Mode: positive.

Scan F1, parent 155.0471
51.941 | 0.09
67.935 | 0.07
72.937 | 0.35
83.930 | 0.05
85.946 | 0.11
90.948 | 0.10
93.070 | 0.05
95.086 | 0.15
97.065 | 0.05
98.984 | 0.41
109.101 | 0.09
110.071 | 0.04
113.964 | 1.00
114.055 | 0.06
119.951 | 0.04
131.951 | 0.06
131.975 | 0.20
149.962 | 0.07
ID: Ion formula probably C4H12O4P+. Some main peaks are unassigned, so the spectrum may be mixed. Retention 3.1 min.

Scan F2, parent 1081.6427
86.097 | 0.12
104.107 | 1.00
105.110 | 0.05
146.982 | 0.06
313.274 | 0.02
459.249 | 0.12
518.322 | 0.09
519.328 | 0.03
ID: Low-mass fragments fit 104.107 C5H14NO+, 86.097 C5H12N+. Often a marker: 104.107 (choline); isomers are possible. Retention 5.3 min.

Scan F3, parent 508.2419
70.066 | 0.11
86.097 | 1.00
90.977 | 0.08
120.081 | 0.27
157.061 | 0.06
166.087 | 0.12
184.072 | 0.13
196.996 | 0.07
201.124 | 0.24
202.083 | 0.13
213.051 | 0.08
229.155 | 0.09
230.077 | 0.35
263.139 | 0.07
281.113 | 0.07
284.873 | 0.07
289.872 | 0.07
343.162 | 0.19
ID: Low-mass fragments fit 166.087 C9H12NO2+, 157.061 C6H9N2O3+, 120.081 C8H10N+, 86.097 C5H12N+, 70.066 C4H8N+. Often a marker: 120.081 (phenylalanine immonium); isomers are possible. Retention 2.8 min.

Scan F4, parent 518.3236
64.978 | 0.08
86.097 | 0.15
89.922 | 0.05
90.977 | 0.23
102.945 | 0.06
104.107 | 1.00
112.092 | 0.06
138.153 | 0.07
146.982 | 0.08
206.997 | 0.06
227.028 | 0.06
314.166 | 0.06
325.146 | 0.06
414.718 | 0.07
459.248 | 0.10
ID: Tentatively the lipid LPC 16:0 (C24H50NO7P, [M+Na]+). This scan alone may not settle the call. (p = 0.54). Retention 5.4 min.
Peak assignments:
  86.097 C5H12N+
  104.107 C5H14NO+
  146.982 C2H5NaO4P+
  459.248 C21H41NaO7P+ (C3H9N lost)

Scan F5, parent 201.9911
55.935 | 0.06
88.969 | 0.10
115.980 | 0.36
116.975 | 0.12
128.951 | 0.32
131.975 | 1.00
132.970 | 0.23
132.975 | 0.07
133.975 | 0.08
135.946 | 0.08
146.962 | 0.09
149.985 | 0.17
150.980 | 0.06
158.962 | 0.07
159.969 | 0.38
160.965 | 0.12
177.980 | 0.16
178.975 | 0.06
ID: Reads as inorganic or metal-containing ion. (p = 0.80). Retention 8.5 min.

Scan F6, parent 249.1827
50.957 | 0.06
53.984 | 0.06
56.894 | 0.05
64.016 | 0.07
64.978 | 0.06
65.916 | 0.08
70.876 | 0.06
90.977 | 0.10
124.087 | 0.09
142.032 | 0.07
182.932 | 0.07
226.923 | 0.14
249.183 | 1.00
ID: Ion formula C14H26NaO2+; adduct and structure open. Another ion of the same compound would help confirm this. Retention 4.8 min.

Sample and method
Organism or sample type: Homo sapiens
MS platform: Q Exactive
Study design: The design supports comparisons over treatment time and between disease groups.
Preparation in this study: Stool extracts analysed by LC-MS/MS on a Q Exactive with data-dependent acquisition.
Sample: time: week 6; material: feces; clinical group: ulcerative colitis
Dataset: Untargeted Metabolomics Samples UCSD
